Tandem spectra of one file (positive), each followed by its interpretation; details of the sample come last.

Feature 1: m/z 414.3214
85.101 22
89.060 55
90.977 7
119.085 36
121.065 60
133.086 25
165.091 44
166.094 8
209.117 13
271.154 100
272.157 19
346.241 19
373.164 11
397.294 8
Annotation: [M+NH4]+ of C23H40O5; a weak lead is nonoxynol 4, CCCCCCCCCc1ccc(OCCOCCOCCOCCO)cc1 or something close to it. Estimated probability 0.51. Retention time: 10.7 min.
Candidates for C23H40O5 [M+NH4]+, with the chance of each: CCCCCCC(C)(C)c1ccc(OCCOCCOCCOCCO)cc1: 0.30; nonoxynol 4, CCCCCCCCCc1ccc(OCCOCCOCCOCCO)cc1: 0.19; not listed: 0.51

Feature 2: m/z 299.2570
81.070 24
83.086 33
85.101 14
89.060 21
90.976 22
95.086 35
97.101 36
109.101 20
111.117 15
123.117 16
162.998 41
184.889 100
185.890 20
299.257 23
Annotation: Best ion formula, uncertain: C18H35O3+. A better scan would help confirm this. Estimated probability 0.82. Retention time: 10.7 min.
Candidates for C18H34O3 [M+H]+, with the chance of each: FA 18:1+1O, CCCCCCCCC1OC1CCCCCCCC(=O)O: 0.22; 10-Oxooctadecanoic acid, CCCCCCCCC(=O)CCCCCCCCC(=O)O: 0.04; 12-Oxooctadecanoic acid, CCCCCCC(=O)CCCCCCCCCCC(=O)O: 0.03; not listed: 0.71

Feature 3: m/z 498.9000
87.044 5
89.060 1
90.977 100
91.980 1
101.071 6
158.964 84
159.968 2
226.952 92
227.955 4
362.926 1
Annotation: Probably not a sample metabolite as such: salt cluster ion, C7H3O10F6Na6+. Estimated probability 0.96. Retention time: 10.8 min.

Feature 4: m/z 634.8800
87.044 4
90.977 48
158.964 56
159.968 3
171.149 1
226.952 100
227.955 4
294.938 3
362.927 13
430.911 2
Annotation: Reads as inorganic or metal-containing ion. Estimated probability 0.80. Retention time: 10.8 min.

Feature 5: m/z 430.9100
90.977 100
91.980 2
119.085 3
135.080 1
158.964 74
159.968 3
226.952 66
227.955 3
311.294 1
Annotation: Reads as inorganic or metal-containing ion. Estimated probability 0.80. Retention time: 10.8 min.

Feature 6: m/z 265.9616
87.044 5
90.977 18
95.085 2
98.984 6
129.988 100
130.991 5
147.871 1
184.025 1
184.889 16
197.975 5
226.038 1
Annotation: Reads as inorganic or metal-containing ion. Estimated probability 0.80. Retention time: 10.8 min.

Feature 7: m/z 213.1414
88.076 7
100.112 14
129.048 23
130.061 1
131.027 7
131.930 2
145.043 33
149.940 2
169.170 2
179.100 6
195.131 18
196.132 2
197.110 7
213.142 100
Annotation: Mass differences fit H2O to 195.131. Retention time: 10.8 min.

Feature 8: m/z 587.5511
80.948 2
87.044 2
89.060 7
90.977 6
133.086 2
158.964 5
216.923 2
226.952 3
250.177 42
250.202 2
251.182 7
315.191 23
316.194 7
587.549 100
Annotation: Reads as inorganic or metal-containing ion. A better scan would help confirm this. Estimated probability 0.77. Retention time: 10.8 min.

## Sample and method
Mass spectrometer: Q Exactive
Run type: blank
Method: positive mode
Study: Marine DOM Hawaii K-Bay Survey
